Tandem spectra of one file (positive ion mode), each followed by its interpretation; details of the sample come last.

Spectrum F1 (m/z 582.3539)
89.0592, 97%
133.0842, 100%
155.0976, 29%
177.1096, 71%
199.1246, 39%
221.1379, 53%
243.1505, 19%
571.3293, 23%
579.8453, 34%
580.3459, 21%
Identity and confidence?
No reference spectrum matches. No formula scored well. Low-mass fragments fit 89.0592 C4H9O2+. Possible markers: 89.0592 (polyethylene glycol unit). It comes off at 214 s.

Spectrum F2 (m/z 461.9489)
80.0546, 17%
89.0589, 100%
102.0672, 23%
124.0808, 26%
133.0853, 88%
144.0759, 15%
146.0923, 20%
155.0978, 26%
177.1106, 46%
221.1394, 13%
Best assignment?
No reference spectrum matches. No formula scored well. Low-mass fragments fit 144.0759 C5H10N3O2+, 89.0589 C4H9O2+. Possible markers: 89.0589 (polyethylene glycol unit). It comes off at 223 s.

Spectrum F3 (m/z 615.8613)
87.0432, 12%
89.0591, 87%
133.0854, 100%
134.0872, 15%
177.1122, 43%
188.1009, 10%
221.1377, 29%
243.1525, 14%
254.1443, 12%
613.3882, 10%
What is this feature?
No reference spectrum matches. No formula scored well. Low-mass fragments fit 89.0591 C4H9O2+, 87.0432 C4H7O2+. Possible markers: 89.0591 (polyethylene glycol unit). It comes off at 217 s.

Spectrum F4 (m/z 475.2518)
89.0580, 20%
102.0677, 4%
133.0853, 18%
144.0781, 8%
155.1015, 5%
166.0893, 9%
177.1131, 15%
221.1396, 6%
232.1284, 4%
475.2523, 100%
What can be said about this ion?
Tentative composition C21H40NaO10+. This ion alone may not settle the call. It comes off at 223 s.

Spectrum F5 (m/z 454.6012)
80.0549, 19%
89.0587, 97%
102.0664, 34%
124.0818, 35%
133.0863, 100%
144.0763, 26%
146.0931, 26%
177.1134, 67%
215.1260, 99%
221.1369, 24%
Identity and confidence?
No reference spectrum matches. No formula scored well. Low-mass fragments fit 133.0863 C6H13O3+, 89.0587 C4H9O2+. Possible markers: 133.0863 (polyethylene glycol unit), 89.0587 (polyethylene glycol unit). It comes off at 222 s.

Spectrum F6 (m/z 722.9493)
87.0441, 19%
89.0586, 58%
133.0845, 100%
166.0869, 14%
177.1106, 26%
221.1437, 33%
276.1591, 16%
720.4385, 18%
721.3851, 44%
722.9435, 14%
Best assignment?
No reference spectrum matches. No formula scored well. Low-mass fragments fit 166.0869 C9H12NO2+, 89.0586 C4H9O2+, 87.0441 C4H7O2+. Possible markers: 89.0586 (polyethylene glycol unit). It comes off at 225 s.

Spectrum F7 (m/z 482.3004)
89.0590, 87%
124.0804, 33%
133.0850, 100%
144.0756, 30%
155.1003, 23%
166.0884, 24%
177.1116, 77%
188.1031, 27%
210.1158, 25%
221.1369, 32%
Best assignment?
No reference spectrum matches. No formula scored well. Low-mass fragments fit 144.0756 C5H10N3O2+, 89.0590 C4H9O2+. Possible markers: 89.0590 (polyethylene glycol unit). It comes off at 224 s.

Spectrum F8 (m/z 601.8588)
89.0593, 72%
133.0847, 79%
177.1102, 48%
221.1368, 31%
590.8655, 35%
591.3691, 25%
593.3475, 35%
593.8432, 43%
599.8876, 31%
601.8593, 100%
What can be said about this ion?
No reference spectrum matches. No formula scored well. Low-mass fragments fit 89.0593 C4H9O2+. Possible markers: 89.0593 (polyethylene glycol unit). It comes off at 214 s.

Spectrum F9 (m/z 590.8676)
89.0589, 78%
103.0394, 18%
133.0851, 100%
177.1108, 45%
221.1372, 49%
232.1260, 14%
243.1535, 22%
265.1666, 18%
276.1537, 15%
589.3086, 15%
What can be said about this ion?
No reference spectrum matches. No formula scored well. Low-mass fragments fit 103.0394 C4H7O3+, 89.0589 C4H9O2+. Possible markers: 89.0589 (polyethylene glycol unit). It comes off at 216 s.

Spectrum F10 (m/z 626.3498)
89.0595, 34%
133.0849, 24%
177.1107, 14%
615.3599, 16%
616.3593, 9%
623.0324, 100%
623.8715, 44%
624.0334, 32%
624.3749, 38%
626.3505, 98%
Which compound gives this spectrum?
Tentative composition C30H53NNaO11+. This ion alone may not settle the call. Much of the strong signal is not assigned to this ion. It comes off at 217 s.

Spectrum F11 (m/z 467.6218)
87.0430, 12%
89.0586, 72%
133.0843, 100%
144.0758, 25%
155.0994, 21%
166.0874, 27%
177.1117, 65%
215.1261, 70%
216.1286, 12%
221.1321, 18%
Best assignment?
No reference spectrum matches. No formula scored well. Low-mass fragments fit 144.0758 C5H10N3O2+, 89.0586 C4H9O2+, 87.0430 C4H7O2+. Possible markers: 89.0586 (polyethylene glycol unit). It comes off at 223 s.

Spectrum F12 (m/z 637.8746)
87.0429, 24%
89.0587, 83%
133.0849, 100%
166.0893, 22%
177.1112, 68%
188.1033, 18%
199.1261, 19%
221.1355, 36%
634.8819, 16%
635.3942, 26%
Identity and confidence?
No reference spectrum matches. No formula scored well. Low-mass fragments fit 89.0587 C4H9O2+, 87.0429 C4H7O2+. Possible markers: 89.0587 (polyethylene glycol unit). It comes off at 219 s.

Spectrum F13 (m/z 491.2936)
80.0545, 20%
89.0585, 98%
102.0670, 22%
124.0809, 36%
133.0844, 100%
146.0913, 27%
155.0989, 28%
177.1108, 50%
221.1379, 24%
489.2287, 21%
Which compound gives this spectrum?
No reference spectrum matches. No formula scored well. Low-mass fragments fit 146.0913 C5H12N3O2+, 89.0585 C4H9O2+. Possible markers: 89.0585 (polyethylene glycol unit). It comes off at 225 s.

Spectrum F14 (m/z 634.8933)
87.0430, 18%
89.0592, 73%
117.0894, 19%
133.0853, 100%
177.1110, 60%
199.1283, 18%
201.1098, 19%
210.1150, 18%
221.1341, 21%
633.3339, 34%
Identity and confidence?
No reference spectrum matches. No formula scored well. Low-mass fragments fit 89.0592 C4H9O2+, 87.0430 C4H7O2+. Possible markers: 89.0592 (polyethylene glycol unit). It comes off at 220 s.

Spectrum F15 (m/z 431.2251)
80.0542, 5%
89.0587, 28% <C4H9O2+>
102.0671, 5%
124.0808, 7%
133.0852, 27% <C6H13O3+>
146.0926, 4%
155.0990, 4%
177.1108, 14%
221.1370, 5% <C10H21O5+>
431.2247, 100% <C19H36NaO9+ (precursor)>
What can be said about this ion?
C19H36NaO9+; most likely C19H36O9 as [M+Na]+. No structure assigned. This ion alone may not settle the call. It comes off at 219 s.

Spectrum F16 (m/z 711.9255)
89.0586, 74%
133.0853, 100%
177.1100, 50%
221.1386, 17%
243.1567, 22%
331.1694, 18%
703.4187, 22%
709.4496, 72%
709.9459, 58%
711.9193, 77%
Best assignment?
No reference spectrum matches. No formula scored well. Low-mass fragments fit 89.0586 C4H9O2+. Possible markers: 89.0586 (polyethylene glycol unit). It comes off at 224 s.

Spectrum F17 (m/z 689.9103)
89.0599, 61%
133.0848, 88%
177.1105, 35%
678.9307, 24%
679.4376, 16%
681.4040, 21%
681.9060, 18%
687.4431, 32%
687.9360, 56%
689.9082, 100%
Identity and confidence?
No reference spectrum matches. No formula scored well. Low-mass fragments fit 89.0599 C4H9O2+. Possible markers: 89.0599 (polyethylene glycol unit). It comes off at 221 s.

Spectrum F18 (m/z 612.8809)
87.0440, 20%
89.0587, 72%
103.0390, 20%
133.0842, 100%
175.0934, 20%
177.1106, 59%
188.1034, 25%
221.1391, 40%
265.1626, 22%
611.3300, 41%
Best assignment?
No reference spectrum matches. No formula scored well. Low-mass fragments fit 103.0390 C4H7O3+, 89.0587 C4H9O2+, 87.0440 C4H7O2+. Possible markers: 89.0587 (polyethylene glycol unit). It comes off at 218 s.

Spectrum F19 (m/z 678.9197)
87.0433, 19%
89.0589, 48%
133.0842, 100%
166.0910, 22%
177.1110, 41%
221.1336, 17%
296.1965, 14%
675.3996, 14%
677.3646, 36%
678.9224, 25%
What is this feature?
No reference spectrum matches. No formula scored well. Low-mass fragments fit 89.0589 C4H9O2+, 87.0433 C4H7O2+. Possible markers: 89.0589 (polyethylene glycol unit). It comes off at 221 s.

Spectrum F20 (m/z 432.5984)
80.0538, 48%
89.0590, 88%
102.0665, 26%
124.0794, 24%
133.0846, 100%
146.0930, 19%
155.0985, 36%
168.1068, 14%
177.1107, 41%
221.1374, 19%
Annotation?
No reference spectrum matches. No formula scored well. Low-mass fragments fit 89.0590 C4H9O2+. Possible markers: 89.0590 (polyethylene glycol unit). It comes off at 220 s.

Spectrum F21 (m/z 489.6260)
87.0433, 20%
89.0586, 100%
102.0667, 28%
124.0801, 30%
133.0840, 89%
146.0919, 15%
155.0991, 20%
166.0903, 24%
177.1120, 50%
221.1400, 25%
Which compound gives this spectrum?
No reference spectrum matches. No formula scored well. Low-mass fragments fit 89.0586 C4H9O2+, 87.0433 C4H7O2+. Possible markers: 89.0586 (polyethylene glycol unit). It comes off at 225 s.

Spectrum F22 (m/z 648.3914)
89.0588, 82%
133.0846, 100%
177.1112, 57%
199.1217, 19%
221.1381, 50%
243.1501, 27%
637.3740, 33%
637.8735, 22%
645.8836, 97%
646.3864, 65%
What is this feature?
Tentative composition C32H58NO12+. A better scan would help confirm this. It comes off at 219 s.

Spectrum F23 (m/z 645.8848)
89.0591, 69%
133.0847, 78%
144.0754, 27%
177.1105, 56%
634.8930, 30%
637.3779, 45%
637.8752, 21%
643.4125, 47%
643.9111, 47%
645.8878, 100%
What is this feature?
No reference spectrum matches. No formula scored well. Low-mass fragments fit 144.0754 C5H10N3O2+, 89.0591 C4H9O2+. Possible markers: 89.0591 (polyethylene glycol unit). It comes off at 218 s.

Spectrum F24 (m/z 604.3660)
87.0430, 19% <C4H7O2+>
89.0588, 93% <C4H9O2+>
133.0850, 100% <C6H13O3+>
155.0984, 17%
177.1114, 69%
221.1369, 47% <C10H21O5+>
243.1513, 29%
265.1639, 24% <C12H25O6+>
601.8575, 38%
602.3608, 26%
What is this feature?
Tentative composition C30H54NO11+. A better scan would help confirm this. It comes off at 216 s.

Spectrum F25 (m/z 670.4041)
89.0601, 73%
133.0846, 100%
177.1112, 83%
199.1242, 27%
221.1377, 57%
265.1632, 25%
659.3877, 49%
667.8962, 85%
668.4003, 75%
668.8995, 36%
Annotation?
Tentative composition C31H60NO14+. A better scan would help confirm this. It comes off at 221 s.

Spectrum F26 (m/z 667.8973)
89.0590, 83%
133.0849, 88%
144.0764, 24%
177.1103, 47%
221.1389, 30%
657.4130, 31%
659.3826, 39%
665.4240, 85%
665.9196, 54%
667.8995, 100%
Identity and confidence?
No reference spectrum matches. No formula scored well. Low-mass fragments fit 89.0590 C4H9O2+. Possible markers: 89.0590 (polyethylene glycol unit). It comes off at 220 s.

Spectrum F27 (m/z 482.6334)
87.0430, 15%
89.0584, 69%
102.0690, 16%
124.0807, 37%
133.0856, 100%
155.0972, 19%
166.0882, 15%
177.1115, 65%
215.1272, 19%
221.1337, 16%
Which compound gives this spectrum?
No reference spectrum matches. No formula scored well. Low-mass fragments fit 87.0430 C4H7O2+. It comes off at 225 s.

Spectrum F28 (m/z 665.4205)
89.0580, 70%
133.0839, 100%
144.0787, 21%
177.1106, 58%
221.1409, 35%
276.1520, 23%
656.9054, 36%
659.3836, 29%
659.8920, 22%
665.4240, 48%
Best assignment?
Tentative composition C32H66KO11+. A better scan would help confirm this. Much of the strong signal is not assigned to this ion. It comes off at 220 s.

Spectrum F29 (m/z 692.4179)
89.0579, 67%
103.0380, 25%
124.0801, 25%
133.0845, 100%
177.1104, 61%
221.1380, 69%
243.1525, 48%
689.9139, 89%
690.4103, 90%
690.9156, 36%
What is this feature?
Tentative composition C34H62NO13+. A better scan would help confirm this. It comes off at 223 s.

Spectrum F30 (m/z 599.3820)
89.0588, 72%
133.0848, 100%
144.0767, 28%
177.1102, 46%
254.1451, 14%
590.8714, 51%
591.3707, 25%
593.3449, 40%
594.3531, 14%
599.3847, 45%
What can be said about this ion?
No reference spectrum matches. No formula scored well. Low-mass fragments fit 89.0588 C4H9O2+. Possible markers: 89.0588 (polyethylene glycol unit). It comes off at 214 s.

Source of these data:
Organism: Homo sapiens
MS platform: maXis
Study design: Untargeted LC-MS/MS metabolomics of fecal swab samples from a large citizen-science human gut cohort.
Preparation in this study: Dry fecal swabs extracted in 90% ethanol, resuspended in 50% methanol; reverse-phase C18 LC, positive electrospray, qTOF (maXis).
Material: feces
Clinical group: healthy
Extract: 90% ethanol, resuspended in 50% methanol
Study: AmericanGut3K dataset
Keywords: Fecal
Accession: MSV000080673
